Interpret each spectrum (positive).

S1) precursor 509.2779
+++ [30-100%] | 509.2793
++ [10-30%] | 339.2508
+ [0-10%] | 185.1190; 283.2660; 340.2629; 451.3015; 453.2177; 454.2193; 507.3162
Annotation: Ion formula probably C29H43NaO4P+. Another ion of the same compound would help confirm this. It comes off at 8.3 min.

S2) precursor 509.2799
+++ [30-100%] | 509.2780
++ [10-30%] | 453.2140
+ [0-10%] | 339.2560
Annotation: Ion formula probably C29H43NaO4P+. Another ion of the same compound would help confirm this. It comes off at 8.3 min.

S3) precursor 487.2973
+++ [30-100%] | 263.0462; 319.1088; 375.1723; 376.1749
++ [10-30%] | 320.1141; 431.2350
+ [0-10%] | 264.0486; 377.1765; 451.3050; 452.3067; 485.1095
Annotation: Tentatively CC(C)(C)c1cc2c(c(C(C)(C)C)c1)OP(=O)(O)Oc1c(cc(C(C)(C)C)cc1C(C)(C)C)C2 (C29H43O4P, [M+H]+). It comes off at 8.4 min.

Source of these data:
Organism: Homo sapiens
MS platform: maXis
Preparation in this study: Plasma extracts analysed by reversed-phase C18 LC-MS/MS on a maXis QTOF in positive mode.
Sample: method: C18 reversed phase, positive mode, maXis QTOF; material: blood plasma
Data set: ONR - Human-Plasma - QTOF
Keywords: human, plasma
